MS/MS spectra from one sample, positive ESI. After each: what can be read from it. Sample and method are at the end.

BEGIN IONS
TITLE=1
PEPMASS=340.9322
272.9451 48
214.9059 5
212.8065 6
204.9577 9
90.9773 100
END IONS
Reads as inorganic or metal-containing ion. Retention 45 s.

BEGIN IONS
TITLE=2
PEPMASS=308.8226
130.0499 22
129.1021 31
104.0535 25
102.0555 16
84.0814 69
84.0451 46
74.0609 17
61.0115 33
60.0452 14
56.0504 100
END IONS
Small ions: 102.0555 C4H8NO2+, 84.0814 C5H10N+, 84.0451 C4H6NO+, 74.0609 C3H8NO+, 60.0452 C2H6NO+, 56.0504 C3H6N+. Commonly read as 84.0814 (lysine or pipecolate immonium), 84.0451 (glutamate or glutamine fragment), though other structures fit. No formula scored well. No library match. Retention 78 s.

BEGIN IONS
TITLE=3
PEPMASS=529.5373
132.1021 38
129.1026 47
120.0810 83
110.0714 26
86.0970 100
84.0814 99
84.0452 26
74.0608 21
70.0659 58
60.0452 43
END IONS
Small ions: 129.1026 C6H13N2O+, 120.0810 C8H10N+, 110.0714 C5H8N3+, 86.0970 C5H12N+, 84.0814 C5H10N+, 84.0452 C4H6NO+, 74.0608 C3H8NO+, 70.0659 C4H8N+, 60.0452 C2H6NO+. Commonly read as 120.0810 (phenylalanine immonium), 110.0714 (histidine immonium), 86.0970 (leucine or isoleucine immonium), though other structures fit. No formula scored well. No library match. Retention 291 s.

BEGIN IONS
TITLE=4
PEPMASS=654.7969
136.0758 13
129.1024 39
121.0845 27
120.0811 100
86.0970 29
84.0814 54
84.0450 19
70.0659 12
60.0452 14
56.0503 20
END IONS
Small ions: 120.0811 C8H10N+, 86.0970 C5H12N+, 84.0814 C5H10N+, 84.0450 C4H6NO+, 70.0659 C4H8N+, 60.0452 C2H6NO+, 56.0503 C3H6N+. Commonly read as 120.0811 (phenylalanine immonium), 86.0970 (leucine or isoleucine immonium), 84.0814 (lysine or pipecolate immonium), though other structures fit. No formula scored well. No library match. Retention 293 s.

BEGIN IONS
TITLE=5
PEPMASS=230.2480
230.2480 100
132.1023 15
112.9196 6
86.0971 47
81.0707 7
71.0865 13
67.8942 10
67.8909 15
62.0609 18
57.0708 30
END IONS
C14H32NO+; most likely C14H31NO as [M+H]+. No structure assigned. Retention 406 s.
Assigned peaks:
  57.0708 C4H9+
  62.0609 C2H8NO+
  71.0865 C5H11+
  81.0707 C6H9+
  86.0971 C5H12N+
  230.2480 precursor

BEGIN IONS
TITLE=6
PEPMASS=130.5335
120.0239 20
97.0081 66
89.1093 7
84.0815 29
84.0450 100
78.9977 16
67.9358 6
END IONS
No formula scored well. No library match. Retention 517 s.

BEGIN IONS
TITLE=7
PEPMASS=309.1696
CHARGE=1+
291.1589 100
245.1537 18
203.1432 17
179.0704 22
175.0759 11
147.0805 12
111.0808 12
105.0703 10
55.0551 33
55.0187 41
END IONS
The ion is C17H25O5+. Retention 539 s.
Assigned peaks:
  55.0187 C3H3O+
  55.0551 C4H7+
  105.0703 C8H9+
  111.0808 C7H11O+
  147.0805 C10H11O+
  175.0759 C11H11O2+
  179.0704 C10H11O3+
  203.1432 C14H19O+
  245.1537 C16H21O2+ (CH2O2 + H2O lost)

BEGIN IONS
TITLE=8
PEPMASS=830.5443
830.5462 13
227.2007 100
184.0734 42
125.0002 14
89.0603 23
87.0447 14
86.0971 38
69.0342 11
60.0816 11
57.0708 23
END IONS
Small ions: 89.0603 C4H9O2+, 87.0447 C4H7O2+, 86.0971 C5H12N+, 69.0342 C4H5O+, 60.0816 C3H10N+. Commonly read as 89.0603 (polyethylene glycol unit), though other structures fit. No formula scored well. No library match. Retention 681 s.

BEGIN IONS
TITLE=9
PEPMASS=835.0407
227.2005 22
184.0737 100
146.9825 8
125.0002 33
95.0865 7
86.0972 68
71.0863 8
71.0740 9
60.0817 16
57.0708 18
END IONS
Small ions: 95.0865 C7H11+, 86.0972 C5H12N+, 71.0863 C5H11+, 60.0817 C3H10N+. No formula scored well. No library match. Retention 902 s.

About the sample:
Organism or sample type: Mus musculus domesticus
Acquired on: Q Exactive
Study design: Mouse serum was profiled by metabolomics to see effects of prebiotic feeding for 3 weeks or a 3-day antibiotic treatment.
Material: serum
Project: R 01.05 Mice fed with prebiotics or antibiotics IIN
